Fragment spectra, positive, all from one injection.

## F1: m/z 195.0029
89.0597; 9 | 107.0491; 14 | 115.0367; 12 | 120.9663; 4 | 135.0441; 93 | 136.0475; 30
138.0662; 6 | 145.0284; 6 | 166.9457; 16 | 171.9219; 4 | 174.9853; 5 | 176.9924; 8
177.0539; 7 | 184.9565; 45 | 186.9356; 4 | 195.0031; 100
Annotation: Reads as calcium adduct ion (CaC7H9NOS+). (p = 0.55). Retention time: 285 s.

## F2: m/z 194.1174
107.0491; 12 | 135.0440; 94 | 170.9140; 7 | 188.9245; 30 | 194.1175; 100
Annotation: Tentatively (4-carboxyphenyl)methyl-trimethylazanium, C[N+](C)(C)Cc1ccc(C(=O)O)cc1 (C11H16NO2, [M]+). (p = 0.53). Retention time: 272 s.
Ranked candidates for C11H16NO2 [M]+: 53% (4-carboxyphenyl)methyl-trimethylazanium, C[N+](C)(C)Cc1ccc(C(=O)O)cc1; 3% (3-carboxyphenyl)methyl-trimethylazanium, C[N+](C)(C)Cc1cccc(C(=O)O)c1; 44% something else
Assigned peaks: 194.1175 = C11H16NO2+ precursor; 135.0440 = C8H7O2+ loss of C3H9N; 107.0491 = C7H7O+ loss of C4H9NO

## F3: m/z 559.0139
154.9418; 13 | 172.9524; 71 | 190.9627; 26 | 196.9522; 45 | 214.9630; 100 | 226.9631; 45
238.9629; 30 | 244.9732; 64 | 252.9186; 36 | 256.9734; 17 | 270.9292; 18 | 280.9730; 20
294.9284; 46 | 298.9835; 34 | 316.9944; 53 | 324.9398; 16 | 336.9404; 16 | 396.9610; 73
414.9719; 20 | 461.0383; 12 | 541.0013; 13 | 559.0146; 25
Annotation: Reads as inorganic or metal-containing ion. (p = 0.80). Retention time: 275 s.

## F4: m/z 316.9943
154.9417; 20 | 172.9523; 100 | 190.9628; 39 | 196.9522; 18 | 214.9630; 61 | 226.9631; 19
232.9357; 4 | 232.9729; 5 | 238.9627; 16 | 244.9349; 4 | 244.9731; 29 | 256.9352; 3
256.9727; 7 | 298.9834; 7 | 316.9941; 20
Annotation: Reads as inorganic or metal-containing ion. (p = 0.80). Retention time: 274 s.

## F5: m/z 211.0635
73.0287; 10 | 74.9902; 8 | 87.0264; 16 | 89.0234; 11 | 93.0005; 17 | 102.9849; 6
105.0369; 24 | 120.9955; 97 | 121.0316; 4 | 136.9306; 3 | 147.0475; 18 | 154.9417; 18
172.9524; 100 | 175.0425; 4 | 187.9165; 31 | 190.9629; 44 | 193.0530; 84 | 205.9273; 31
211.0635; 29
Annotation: C7H15O5S+; most likely C7H14O5S as [M+H]+. No structure assigned. (p = 0.74). Retention time: 289 s.
Assigned peaks: 211.0635 = C7H15O5S+ precursor; 193.0530 = C7H13O4S+ loss of H2O; 175.0425 = C7H11O3S+ loss of 2 H2O; 147.0475 = C6H11O2S+ loss of CH2O2 + H2O; 121.0316 = C4H9O2S+ loss of C3H6O3; 120.9955 = C3H5O3S+ loss of C4H10O2; 105.0369 = C4H9OS+; 102.9849 = C3H3O2S+; 93.0005 = C2H5O2S+; 89.0234 = C3H5O3+; 87.0264 = C4H7S+; 74.9902 = C2H3OS+; 73.0287 = C3H5O2+

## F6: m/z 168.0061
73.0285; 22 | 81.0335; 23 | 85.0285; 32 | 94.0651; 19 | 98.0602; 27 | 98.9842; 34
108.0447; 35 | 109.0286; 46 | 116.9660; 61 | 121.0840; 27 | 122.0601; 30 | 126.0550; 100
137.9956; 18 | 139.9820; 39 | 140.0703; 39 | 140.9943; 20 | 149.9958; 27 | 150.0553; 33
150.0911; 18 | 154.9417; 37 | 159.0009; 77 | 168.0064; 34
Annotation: Neutral losses: H2O to 149.9958, HCN to 140.9943, CH2O to 137.9956. Fragments with one fitting formula: 85.0285 C4H5O2+, 73.0285 C3H5O2+. No confident formula. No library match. Retention time: 261 s.

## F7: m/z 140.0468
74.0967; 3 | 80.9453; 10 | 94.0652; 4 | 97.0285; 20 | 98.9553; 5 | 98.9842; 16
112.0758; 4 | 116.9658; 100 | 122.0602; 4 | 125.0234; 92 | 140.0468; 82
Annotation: Fragments with one fitting formula: 125.0234 C6H5O3+, 97.0285 C5H5O2+. No confident formula. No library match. Retention time: 290 s.

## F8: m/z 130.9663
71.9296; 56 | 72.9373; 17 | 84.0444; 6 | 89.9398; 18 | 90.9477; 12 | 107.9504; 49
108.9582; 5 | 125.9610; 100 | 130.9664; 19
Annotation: Reads as inorganic or metal-containing ion. (p = 0.80). Retention time: 269 s.

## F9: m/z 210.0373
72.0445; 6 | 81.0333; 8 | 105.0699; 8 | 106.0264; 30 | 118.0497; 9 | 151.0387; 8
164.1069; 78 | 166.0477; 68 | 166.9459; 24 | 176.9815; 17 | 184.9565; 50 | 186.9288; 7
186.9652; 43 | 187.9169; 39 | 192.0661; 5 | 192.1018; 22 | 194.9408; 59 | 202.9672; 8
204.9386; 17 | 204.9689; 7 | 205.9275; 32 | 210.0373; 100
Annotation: C7H9NNaO5+; most likely C7H9NO5 as [M+Na]+. No structure assigned. Some main peaks are unassigned, so the spectrum may be mixed. Retention time: 268 s.

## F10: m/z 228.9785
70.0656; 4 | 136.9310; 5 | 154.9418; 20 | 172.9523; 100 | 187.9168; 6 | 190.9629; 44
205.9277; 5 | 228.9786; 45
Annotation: Reads as inorganic or metal-containing ion. (p = 0.80). Retention time: 288 s.

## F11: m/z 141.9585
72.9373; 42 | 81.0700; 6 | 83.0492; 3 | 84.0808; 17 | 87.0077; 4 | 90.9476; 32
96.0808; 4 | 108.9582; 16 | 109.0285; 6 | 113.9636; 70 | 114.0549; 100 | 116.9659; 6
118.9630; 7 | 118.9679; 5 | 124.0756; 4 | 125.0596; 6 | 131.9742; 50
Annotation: Reads as inorganic or metal-containing ion. (p = 0.80). Retention time: 271 s.

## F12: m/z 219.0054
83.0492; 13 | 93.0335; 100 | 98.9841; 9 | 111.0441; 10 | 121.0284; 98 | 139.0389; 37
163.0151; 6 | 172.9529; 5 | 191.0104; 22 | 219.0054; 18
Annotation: C7H8O6P+; most likely C7H7O6P as [M+H]+. No structure assigned. (p = 0.73). Retention time: 270 s.
Assigned peaks: 219.0054 = C7H8O6P+ precursor; 191.0104 = C6H8O5P+ loss of CO; 163.0151 = C5H8O4P+ loss of C2O2; 139.0389 = C7H7O3+ loss of HPO3; 121.0284 = C7H5O2+ loss of H3PO4; 111.0441 = C6H7O2+; 98.9841 = H4O4P+; 93.0335 = C6H5O+; 83.0492 = C5H7O+

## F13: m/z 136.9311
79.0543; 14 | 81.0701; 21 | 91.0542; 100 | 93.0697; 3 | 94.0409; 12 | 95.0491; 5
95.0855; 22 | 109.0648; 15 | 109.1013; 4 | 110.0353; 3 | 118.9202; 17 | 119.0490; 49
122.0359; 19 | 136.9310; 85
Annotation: Neutral losses: H2O to 118.9202. No confident formula. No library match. Retention time: 270 s.

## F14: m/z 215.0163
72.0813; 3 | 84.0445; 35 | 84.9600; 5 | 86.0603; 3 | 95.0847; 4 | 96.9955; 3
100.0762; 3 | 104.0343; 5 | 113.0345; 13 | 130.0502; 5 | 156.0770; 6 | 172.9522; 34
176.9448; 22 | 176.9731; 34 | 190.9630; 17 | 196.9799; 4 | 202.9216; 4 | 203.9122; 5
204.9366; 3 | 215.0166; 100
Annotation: Reads as inorganic or metal-containing ion. This scan alone may not settle the call. (p = 0.78). Retention time: 287 s.

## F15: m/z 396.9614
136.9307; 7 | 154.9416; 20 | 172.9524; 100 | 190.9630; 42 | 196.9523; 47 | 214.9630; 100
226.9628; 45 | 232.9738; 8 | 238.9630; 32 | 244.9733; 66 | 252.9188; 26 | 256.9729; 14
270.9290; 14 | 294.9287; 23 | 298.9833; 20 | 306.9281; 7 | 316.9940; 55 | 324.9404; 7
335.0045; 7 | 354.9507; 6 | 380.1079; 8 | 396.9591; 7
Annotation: Reads as inorganic or metal-containing ion. (p = 0.80). Retention time: 275 s.

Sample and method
Sample origin: Solanum lycopersicum
MS platform: Q Exactive
Preparation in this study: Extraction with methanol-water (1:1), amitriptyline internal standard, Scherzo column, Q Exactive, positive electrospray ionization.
This injection: material: Stem; method: Scherzo column, positive ESI, Q Exactive; extract: methanol-water (1:1)
Data set: Tomato Endophyte Positive Mode
Accession: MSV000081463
